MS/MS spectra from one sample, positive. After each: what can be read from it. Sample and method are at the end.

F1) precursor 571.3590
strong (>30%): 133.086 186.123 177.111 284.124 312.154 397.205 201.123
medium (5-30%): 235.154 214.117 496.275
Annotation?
Low-mass fragments fit 133.086 C6H13O3+. RT 6.8 min.

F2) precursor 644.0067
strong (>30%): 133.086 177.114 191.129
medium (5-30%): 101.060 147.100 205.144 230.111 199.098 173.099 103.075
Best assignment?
Low-mass fragments fit 133.086 C6H13O3+, 103.075 C5H11O2+, 101.060 C5H9O2+. RT 7.4 min.

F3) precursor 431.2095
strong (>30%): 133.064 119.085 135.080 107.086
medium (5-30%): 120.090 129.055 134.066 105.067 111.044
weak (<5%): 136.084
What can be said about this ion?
Low-mass fragments fit 129.055 C6H9O3+, 119.085 C9H11+, 111.044 C6H7O2+, 107.086 C8H11+. RT 7.5 min.

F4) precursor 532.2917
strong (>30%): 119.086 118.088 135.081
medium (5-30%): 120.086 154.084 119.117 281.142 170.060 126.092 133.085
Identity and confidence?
Low-mass fragments fit 126.092 C7H12NO+. RT 7.6 min.

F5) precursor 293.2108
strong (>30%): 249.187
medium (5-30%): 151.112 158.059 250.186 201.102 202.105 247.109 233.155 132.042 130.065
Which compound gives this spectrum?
No annotation. RT 8.1 min.

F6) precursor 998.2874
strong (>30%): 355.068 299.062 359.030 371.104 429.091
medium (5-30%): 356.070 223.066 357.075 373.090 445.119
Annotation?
Reads as siloxane background ion. Confidence 0.95. RT 9.7 min.

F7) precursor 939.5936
strong (>30%): 939.596 [precursor]
medium (5-30%): 415.170 [C30H23O2+] 528.299 416.175
weak (<5%): 471.238 [C27H35O7+] 582.246 [C32H38O10+•] 661.399 219.173 [C13H24NaO+] 472.237 527.302 [C31H43O7+]
Annotation?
Ion formula probably C56H84NaO10+. Confidence 0.57. RT 10.6 min.
Candidates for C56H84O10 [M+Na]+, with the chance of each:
  0.38 CC(C)(C)c1cc(CCC(=O)OCC(CO)(COC(=O)CCc2cc(C(C)(C)C)c(O)c(C(C)(C)C)c2)COC(=O)CCc2cc(C(C)(C)C)c(O)c(C(C)(C)C)c2)cc(C(C)(C)C)c1O
  0.62 not listed

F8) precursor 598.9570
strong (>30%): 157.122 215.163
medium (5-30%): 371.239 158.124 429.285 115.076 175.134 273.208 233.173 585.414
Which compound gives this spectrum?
Low-mass fragments fit 157.122 C9H17O2+. RT 10.7 min.

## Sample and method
Source: Cutibacterium acnes
Mass spectrometer: maXis
This injection: method: C18 reversed phase, maXis Q-TOF, ESI positive; extract: methanol-water (4:1); treatment: monoculture; material: culture XAD16 extract; strain: KPA171202; setting: anaerobic; medium: BHI with XAD16
Study: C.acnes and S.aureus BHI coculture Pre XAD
